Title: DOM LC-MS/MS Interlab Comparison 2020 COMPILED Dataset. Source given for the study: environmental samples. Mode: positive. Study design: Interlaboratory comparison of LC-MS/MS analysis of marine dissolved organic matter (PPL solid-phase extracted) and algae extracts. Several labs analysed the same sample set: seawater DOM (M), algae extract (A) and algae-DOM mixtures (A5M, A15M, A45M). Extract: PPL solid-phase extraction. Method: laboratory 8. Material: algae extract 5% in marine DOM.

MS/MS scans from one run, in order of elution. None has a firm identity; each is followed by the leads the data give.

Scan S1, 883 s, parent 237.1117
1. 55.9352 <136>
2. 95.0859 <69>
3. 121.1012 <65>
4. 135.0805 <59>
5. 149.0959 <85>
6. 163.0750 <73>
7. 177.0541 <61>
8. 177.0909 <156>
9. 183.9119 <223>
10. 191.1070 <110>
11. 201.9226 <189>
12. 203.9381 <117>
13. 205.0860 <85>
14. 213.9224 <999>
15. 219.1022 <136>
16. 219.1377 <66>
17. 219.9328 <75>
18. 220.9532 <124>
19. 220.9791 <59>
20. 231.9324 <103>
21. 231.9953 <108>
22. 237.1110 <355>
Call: Ion C13H17O4+, likely [M+H]+ of C13H16O4; structure open. Some main peaks are unassigned, so the spectrum may be mixed.

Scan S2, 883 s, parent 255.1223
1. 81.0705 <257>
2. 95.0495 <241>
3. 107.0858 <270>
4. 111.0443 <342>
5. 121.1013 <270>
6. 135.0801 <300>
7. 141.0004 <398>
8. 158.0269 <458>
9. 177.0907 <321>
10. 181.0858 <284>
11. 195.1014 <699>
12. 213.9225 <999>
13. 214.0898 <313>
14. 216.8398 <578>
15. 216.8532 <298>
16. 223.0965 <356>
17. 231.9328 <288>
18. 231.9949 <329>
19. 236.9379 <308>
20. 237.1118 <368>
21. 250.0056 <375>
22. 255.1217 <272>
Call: Ion formula probably C13H19O5+.
Peaks: 255.1217 precursor; 237.1118 C13H17O4+ (loss of H2O); 223.0965 C12H15O4+ (loss of CH4O); 195.1014 C11H15O3+ (loss of C2H4O2); 181.0858 C10H13O3+ (loss of C3H6O2); 177.0907 C11H13O2+ (loss of C2H6O3); 135.0801 C9H11O+ (loss of C4H8O4); 121.1013 C9H13+ (loss of C4H6O5); 111.0443 C6H7O2+ (loss of C7H12O3); 107.0858 C8H11+ (loss of C5H8O5); 95.0495 C6H7O+ (loss of C7H12O4); 81.0705 C6H9+ (loss of C7H10O5)

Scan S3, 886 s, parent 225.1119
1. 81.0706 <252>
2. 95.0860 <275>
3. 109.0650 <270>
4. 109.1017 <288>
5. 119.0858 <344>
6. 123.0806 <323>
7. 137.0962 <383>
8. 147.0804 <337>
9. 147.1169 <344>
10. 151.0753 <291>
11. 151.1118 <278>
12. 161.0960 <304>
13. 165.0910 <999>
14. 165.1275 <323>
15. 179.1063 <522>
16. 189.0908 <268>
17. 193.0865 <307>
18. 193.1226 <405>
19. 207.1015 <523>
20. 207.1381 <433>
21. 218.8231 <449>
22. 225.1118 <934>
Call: Ion C12H17O4+, likely [M+H]+ of C12H16O4; structure open.
Peaks: 225.1118 precursor; 207.1015 C12H15O3+ (loss of H2O); 193.0865 C11H13O3+ (loss of CH4O); 189.0908 C12H13O2+ (loss of 2 H2O); 179.1063 C11H15O2+ (loss of CH2O2); 165.0910 C10H13O2+ (loss of C2H4O2); 161.0960 C11H13O+ (loss of CH2O2 + H2O); 151.1118 C10H15O+ (loss of C2H2O3); 151.0753 C9H11O2+ (loss of C3H6O2); 147.1169 C11H15+ (loss of CH2O4); 147.0804 C10H11O+ (loss of C2H6O3); 137.0962 C9H13O+ (loss of C3H4O3); 123.0806 C8H11O+ (loss of C4H6O3); 119.0858 C9H11+ (loss of C3H6O4); 109.1017 C8H13+ (loss of C4H4O4); 109.0650 C7H9O+ (loss of C5H8O3); 95.0860 C7H11+ (loss of C5H6O4); 81.0706 C6H9+ (loss of C6H8O4)

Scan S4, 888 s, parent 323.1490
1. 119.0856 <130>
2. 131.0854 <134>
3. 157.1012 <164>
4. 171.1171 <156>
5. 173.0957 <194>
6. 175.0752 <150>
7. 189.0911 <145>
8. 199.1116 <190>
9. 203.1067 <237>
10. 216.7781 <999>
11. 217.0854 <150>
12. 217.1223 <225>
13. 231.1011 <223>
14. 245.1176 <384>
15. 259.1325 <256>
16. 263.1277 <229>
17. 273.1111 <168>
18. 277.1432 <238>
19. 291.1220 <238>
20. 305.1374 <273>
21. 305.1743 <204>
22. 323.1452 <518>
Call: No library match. Formula: undetermined. Losses from the precursor: C2H4O2 to 263.1277. By mass alone: 171.1171 C13H15+, 157.1012 C12H13+, 131.0854 C10H11+, 119.0856 C9H11+.

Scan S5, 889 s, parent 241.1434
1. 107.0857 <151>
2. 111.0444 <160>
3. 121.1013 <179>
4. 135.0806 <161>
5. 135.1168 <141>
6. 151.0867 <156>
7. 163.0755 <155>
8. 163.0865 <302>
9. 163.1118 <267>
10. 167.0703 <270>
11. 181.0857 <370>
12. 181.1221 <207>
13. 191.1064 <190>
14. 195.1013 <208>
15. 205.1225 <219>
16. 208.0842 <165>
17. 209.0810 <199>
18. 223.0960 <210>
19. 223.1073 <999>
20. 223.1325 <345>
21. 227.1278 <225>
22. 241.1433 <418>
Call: Ion formula C13H21O4+; adduct and structure open.
Possible structures for C13H20O4 [M+H]+ (probability): 0.15 diethyldiallylmalonate, C=CCC(CC=C)(C(=O)OCC)C(=O)OCC; 0.04 Aureonitol B, CCC=CC=C1COC2(CCC(CO)O2)C1O; 0.81 something else
Peaks: 241.1433 precursor; 227.1278 C12H19O4+ (loss of CH2); 223.1325 C13H19O3+ (loss of H2O); 205.1225 C13H17O2+ (loss of 2 H2O); 195.1013 C11H15O3+ (loss of C2H6O); 191.1064 C12H15O2+ (loss of CH6O2); 181.1221 C11H17O2+ (loss of C2H4O2); 181.0857 C10H13O3+ (loss of C3H8O); 167.0703 C9H11O3+ (loss of C4H10O); 163.1118 C11H15O+ (loss of C2H6O3); 163.0755 C10H11O2+ (loss of C3H10O2); 135.1168 C10H15+ (loss of C3H6O4); 135.0806 C9H11O+ (loss of C4H10O3); 121.1013 C9H13+ (loss of C4H8O4); 111.0444 C6H7O2+ (loss of C7H14O2); 107.0857 C8H11+ (loss of C5H10O4)

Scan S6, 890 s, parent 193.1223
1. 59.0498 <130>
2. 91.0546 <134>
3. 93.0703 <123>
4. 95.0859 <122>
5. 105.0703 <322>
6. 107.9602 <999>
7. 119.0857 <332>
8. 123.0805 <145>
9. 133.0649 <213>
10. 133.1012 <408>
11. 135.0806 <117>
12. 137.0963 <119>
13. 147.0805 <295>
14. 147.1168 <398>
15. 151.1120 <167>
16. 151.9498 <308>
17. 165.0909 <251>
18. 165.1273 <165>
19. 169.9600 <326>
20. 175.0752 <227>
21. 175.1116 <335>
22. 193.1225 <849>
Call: Ion formula C12H17O2+; adduct and structure open.
Peaks: 193.1225 precursor; 175.1116 C12H15O+ (loss of H2O); 165.1273 C11H17O+ (loss of CO); 165.0909 C10H13O2+ (loss of C2H4); 151.1120 C10H15O+ (loss of C2H2O); 147.1168 C11H15+ (loss of CH2O2); 147.0805 C10H11O+ (loss of C2H6O); 137.0963 C9H13O+ (loss of C3H4O); 135.0806 C9H11O+ (loss of C3H6O); 133.1012 C10H13+ (loss of C2H4O2); 133.0649 C9H9O+ (loss of C3H8O); 123.0805 C8H11O+ (loss of C4H6O); 119.0857 C9H11+ (loss of C3H6O2); 105.0703 C8H9+ (loss of C4H8O2); 95.0859 C7H11+ (loss of C5H6O2); 93.0703 C7H9+ (loss of C5H8O2); 91.0546 C7H7+ (loss of C5H10O2); 59.0498 C3H7O+ (loss of C9H10O)

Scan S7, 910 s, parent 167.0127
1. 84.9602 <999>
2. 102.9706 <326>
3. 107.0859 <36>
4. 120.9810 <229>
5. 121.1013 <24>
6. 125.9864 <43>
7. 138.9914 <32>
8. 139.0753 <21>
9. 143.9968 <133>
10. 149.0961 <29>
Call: Reads as inorganic or metal-containing ion.

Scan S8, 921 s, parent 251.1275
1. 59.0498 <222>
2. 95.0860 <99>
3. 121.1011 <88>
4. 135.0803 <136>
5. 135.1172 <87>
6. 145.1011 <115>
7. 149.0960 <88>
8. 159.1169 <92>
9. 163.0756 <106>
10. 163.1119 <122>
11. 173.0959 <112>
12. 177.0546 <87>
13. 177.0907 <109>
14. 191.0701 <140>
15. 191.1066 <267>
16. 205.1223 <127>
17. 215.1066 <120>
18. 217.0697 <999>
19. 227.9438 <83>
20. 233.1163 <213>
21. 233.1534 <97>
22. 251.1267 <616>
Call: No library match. Formula: undetermined. Losses from the precursor: 2 H2O to 215.1066, CH2O2 to 205.1223, C2H4O2 to 191.1066. By mass alone: 163.1119 C11H15O+, 159.1169 C12H15+, 149.0960 C10H13O+, 145.1011 C11H13+, 135.1172 C10H15+, 135.0803 C9H11O+, 121.1011 C9H13+, 95.0860 C7H11+, 59.0498 C3H7O+.

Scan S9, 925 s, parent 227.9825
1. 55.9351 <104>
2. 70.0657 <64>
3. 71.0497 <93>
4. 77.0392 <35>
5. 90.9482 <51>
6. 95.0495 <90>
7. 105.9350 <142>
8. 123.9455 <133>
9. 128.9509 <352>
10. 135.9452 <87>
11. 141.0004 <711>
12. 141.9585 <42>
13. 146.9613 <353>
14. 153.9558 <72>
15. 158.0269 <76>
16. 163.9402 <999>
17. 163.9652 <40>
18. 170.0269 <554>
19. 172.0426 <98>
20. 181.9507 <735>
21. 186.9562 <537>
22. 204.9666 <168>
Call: Reads as inorganic or metal-containing ion.

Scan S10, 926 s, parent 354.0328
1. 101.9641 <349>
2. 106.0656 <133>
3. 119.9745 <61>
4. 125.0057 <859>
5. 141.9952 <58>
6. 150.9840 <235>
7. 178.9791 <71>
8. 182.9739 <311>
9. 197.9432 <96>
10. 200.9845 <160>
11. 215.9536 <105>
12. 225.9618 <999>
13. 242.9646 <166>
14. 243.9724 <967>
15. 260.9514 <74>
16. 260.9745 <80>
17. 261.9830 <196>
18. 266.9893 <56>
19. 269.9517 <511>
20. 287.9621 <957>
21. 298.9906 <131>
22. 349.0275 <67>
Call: Reads as inorganic or metal-containing ion.

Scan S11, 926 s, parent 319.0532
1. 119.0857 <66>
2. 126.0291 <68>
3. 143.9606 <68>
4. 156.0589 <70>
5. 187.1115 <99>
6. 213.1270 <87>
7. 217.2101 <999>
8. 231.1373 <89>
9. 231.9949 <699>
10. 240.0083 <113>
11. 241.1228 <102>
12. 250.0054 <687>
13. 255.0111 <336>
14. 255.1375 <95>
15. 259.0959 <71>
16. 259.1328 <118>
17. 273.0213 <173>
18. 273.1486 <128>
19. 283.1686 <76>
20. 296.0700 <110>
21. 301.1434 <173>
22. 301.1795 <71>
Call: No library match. Formula: undetermined.

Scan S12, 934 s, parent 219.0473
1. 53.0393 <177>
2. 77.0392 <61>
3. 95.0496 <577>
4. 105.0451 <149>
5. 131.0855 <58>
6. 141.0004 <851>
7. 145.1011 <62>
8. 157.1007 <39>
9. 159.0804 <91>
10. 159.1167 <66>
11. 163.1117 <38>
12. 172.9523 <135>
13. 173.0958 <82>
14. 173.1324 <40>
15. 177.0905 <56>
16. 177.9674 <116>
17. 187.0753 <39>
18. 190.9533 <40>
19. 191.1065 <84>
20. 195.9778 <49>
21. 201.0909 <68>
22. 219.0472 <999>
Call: [M+H]+ of C12H10O2S; best candidate, uncertain: Diphenylsulfone, O=S(=O)(c1ccccc1)c1ccccc1.
Possible structures for C12H10O2S [M+H]+ (probability): 0.66 Diphenylsulfone, O=S(=O)(c1ccccc1)c1ccccc1; 0.34 something else
Peaks: 219.0472 precursor; 187.0753 C12H11O2+ (loss of S); 159.0804 C11H11O+ (loss of COS); 141.0004 C6H5O2S+ (loss of C6H6); 131.0855 C10H11+ (loss of C2O2S); 95.0496 C6H7O+ (loss of C6H4OS); 77.0392 C6H5+ (loss of C6H6O2S); 53.0393 C4H5+ (loss of C8H6O2S)

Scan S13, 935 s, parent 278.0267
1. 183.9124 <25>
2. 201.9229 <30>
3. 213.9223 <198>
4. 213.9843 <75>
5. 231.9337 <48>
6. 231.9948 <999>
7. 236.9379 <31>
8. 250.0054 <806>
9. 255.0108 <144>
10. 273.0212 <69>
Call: Reads as metal adduct ion.

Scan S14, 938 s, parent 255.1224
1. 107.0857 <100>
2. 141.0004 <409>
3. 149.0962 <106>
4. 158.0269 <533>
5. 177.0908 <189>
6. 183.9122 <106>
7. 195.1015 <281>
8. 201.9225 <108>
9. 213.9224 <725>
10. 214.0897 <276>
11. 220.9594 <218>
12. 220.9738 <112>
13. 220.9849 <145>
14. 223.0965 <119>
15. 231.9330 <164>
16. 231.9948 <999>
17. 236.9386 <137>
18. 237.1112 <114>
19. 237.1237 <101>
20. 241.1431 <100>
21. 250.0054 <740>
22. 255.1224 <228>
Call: Ion formula probably C13H19O5+. The call may need more than this one scan. Some main peaks are unassigned, so the spectrum may be mixed.

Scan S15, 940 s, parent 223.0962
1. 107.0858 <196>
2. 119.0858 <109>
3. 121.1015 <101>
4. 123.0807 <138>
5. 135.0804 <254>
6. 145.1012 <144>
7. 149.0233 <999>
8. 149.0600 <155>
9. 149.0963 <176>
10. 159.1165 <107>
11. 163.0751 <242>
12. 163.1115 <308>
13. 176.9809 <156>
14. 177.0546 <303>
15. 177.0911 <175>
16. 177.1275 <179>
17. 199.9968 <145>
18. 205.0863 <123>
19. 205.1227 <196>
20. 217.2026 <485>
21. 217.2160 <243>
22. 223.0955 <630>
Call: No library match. Formula: undetermined. Losses from the precursor: CH2O2 to 177.0911, C2H6O to 177.0546, C2H4O2 to 163.0751, C2H2O3 to 149.0963. By mass alone: 149.0963 C10H13O+, 145.1012 C11H13+, 135.0804 C9H11O+, 123.0807 C8H11O+, 121.1015 C9H13+, 119.0858 C9H11+, 107.0858 C8H11+.
